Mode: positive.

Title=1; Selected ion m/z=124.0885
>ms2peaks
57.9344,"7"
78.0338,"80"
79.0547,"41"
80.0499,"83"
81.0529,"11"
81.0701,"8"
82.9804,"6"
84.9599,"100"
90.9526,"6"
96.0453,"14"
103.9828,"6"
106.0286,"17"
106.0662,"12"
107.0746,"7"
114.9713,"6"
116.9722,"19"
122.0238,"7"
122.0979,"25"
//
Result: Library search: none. No formula scored well. Low-mass fragments fit 81.0701 C6H9+, 80.0499 C5H6N+, 79.0547 C6H7+, 78.0338 C5H4N+. tR 37.1 min.

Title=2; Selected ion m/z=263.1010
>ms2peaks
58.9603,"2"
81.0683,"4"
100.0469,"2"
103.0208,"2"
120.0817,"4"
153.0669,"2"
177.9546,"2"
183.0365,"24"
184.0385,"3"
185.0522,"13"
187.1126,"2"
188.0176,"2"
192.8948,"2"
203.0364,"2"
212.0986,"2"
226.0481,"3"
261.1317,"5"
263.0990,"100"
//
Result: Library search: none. No formula scored well. Low-mass fragments fit 120.0817 C8H10N+. tR 37.3 min.

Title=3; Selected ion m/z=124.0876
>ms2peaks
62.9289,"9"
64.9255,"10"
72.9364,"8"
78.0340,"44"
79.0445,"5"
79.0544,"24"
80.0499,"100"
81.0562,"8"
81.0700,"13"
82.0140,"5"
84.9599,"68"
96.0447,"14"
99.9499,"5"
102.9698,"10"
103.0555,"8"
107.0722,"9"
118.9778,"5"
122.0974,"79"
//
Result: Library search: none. No formula scored well. Low-mass fragments fit 81.0700 C6H9+, 80.0499 C5H6N+, 79.0544 C6H7+, 78.0340 C5H4N+. tR 36.6 min.

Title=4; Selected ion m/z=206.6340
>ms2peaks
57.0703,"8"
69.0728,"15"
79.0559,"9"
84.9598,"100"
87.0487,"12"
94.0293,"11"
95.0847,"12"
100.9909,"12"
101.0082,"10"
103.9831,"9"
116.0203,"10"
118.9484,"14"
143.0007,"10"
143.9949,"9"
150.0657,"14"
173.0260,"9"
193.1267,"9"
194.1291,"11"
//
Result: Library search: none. No formula scored well. tR 37.1 min.

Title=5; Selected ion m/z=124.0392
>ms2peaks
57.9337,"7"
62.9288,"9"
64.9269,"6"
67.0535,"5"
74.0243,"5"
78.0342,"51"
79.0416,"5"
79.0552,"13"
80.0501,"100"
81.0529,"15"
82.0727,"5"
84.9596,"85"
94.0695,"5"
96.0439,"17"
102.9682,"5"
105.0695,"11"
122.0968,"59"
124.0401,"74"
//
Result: Likely formula C6H5NO2 ([M+H]+, ion C6H6NO2+). tR 35.9 min.

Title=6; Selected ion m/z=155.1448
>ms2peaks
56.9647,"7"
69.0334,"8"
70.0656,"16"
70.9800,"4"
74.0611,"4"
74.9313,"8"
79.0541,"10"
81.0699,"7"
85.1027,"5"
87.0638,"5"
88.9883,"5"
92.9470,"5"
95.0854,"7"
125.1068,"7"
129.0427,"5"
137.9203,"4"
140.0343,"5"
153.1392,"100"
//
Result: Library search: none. No formula scored well. Low-mass fragments fit 95.0854 C7H11+, 81.0699 C6H9+. tR 36.5 min.

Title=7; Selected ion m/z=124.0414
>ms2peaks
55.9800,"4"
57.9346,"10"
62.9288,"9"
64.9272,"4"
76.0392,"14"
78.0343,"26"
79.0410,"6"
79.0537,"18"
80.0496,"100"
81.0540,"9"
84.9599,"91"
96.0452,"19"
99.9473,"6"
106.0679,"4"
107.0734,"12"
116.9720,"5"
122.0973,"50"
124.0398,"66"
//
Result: Likely formula C6H5NO2 ([M+H]+, ion C6H6NO2+). tR 35.2 min.

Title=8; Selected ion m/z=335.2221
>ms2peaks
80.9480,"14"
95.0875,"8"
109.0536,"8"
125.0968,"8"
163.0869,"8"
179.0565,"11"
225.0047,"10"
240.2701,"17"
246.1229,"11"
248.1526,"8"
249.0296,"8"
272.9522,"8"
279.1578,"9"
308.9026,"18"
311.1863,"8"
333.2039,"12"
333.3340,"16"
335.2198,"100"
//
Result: Best ion formula, uncertain: C20H31O4+. tR 36.8 min.

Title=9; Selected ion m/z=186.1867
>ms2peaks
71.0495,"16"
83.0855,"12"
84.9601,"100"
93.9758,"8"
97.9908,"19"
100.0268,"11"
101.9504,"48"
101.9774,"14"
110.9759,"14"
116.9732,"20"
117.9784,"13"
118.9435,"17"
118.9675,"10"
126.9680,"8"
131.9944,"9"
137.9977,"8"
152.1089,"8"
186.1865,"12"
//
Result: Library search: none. No formula scored well. Low-mass fragments fit 83.0855 C6H11+. tR 35.2 min.

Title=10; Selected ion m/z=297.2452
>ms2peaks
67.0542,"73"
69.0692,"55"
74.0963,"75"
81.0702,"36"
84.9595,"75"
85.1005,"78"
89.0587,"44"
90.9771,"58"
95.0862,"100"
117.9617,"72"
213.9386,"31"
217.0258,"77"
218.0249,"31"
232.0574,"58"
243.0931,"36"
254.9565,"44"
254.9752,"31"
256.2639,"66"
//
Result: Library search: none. No formula scored well. Low-mass fragments fit 95.0862 C7H11+, 85.1005 C6H13+, 81.0702 C6H9+, 74.0963 C4H12N+, 69.0692 C5H9+, 67.0542 C5H7+. tR 35.7 min.

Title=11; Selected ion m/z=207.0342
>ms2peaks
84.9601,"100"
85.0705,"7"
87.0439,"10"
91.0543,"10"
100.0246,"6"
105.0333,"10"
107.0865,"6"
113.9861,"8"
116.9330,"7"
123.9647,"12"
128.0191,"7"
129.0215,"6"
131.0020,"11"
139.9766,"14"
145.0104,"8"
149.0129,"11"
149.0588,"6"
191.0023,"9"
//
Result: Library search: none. No formula scored well. tR 36.3 min.

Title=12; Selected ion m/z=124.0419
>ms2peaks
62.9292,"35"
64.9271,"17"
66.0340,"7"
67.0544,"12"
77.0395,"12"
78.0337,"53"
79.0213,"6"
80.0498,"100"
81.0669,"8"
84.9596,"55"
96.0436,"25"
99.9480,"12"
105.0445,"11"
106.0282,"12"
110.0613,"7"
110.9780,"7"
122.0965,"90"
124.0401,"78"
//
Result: Likely formula C6H5NO2 ([M+H]+, ion C6H6NO2+). tR 37.0 min.

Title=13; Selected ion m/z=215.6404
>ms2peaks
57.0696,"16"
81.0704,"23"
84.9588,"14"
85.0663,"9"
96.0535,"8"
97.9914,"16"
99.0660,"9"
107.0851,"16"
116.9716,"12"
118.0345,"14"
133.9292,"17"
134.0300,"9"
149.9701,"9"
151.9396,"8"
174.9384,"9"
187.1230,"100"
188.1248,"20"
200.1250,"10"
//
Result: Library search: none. No formula scored well. tR 37.5 min.

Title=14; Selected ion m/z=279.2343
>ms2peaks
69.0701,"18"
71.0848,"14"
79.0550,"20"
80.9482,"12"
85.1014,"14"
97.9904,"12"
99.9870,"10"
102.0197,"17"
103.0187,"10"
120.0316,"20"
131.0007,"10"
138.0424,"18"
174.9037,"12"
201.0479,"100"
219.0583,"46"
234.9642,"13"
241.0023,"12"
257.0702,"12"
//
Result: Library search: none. No formula scored well. Low-mass fragments fit 79.0550 C6H7+, 71.0848 C5H11+, 69.0701 C5H9+. tR 35.7 min.

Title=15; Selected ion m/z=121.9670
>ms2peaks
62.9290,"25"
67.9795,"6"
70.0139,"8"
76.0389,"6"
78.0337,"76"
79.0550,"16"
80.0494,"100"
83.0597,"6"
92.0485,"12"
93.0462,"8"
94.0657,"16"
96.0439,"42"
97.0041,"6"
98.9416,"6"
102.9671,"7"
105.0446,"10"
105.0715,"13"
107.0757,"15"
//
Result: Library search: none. No formula scored well. tR 37.1 min.

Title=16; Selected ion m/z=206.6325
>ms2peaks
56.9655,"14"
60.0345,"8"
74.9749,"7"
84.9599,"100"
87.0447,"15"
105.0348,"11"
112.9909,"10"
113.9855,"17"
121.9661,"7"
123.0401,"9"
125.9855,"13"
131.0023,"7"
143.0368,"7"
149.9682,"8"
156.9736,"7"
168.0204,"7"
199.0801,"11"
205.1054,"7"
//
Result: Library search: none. No formula scored well. tR 36.6 min.

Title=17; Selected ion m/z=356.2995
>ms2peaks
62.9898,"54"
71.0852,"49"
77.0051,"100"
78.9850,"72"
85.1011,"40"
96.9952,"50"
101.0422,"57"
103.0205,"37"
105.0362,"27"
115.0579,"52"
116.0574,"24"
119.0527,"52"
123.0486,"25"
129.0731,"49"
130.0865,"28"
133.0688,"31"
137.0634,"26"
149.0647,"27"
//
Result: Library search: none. No formula scored well. Low-mass fragments fit 85.1011 C6H13+, 71.0852 C5H11+. tR 37.3 min.

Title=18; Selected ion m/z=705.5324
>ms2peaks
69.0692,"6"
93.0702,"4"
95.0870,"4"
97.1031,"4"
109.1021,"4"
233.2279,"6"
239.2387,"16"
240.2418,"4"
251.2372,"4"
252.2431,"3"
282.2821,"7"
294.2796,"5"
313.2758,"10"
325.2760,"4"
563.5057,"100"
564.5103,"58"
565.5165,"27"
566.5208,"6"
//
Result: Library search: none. Formula candidates: C41H74N2O5P+ 0.09. Low-mass fragments fit 69.0692 C5H9+. tR 37.5 min.

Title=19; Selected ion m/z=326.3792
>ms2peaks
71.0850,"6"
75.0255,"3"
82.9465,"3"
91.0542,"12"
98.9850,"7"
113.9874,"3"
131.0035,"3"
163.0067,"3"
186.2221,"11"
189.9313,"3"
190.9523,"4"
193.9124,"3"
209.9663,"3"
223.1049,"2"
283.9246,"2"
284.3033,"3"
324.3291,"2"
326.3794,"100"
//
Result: Best ion formula, uncertain: C22H48N+. tR 35.2 min.

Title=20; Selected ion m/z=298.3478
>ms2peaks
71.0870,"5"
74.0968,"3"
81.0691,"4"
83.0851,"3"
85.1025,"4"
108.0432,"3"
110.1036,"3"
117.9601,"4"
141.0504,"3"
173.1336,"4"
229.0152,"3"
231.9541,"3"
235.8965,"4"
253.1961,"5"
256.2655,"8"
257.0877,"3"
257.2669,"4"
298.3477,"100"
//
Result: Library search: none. No formula scored well. Low-mass fragments fit 83.0851 C6H11+, 74.0968 C4H12N+. tR 37.3 min.

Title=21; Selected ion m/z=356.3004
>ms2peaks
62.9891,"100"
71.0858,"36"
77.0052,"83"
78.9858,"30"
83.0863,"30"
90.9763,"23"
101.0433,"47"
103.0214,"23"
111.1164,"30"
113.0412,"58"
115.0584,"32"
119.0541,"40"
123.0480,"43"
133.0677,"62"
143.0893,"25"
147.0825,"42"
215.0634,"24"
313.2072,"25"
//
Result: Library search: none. No formula scored well. Low-mass fragments fit 111.1164 C8H15+, 83.0863 C6H11+, 71.0858 C5H11+. tR 36.1 min.

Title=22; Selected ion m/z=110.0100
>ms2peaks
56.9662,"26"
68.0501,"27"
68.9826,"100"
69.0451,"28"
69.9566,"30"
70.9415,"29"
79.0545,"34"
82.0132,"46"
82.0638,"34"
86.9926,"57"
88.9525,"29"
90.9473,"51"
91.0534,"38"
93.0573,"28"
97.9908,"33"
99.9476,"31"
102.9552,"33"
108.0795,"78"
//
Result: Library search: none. No formula scored well. tR 35.7 min.

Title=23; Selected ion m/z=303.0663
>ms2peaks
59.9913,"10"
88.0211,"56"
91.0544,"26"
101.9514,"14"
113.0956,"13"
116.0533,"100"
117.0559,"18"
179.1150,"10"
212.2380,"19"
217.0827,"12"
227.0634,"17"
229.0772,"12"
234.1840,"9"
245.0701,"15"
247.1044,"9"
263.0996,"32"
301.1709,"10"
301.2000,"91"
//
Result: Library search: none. No formula scored well. Low-mass fragments fit 91.0544 C7H7+. Commonly read as 91.0544 (benzyl or tropylium), though other structures fit. tR 36.1 min.

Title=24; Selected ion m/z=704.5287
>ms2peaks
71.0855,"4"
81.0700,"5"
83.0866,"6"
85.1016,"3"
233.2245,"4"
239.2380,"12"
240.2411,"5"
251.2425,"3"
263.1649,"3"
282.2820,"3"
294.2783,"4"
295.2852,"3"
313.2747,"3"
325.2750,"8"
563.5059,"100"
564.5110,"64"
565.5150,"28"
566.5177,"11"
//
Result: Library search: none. No formula scored well. Low-mass fragments fit 83.0866 C6H11+, 81.0700 C6H9+. tR 36.6 min.

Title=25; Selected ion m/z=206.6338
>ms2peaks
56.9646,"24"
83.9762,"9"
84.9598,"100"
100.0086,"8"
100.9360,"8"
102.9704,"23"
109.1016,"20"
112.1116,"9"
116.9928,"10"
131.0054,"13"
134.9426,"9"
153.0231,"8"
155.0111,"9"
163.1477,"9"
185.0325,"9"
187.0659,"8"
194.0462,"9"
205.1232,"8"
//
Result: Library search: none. No formula scored well. tR 35.6 min.

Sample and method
Acquired on: maXis
Run type: blank
Project: Dataset Creation from GNPS Molcular Networking - Pseudomonas, streptomycetes, and Nocardia spp.
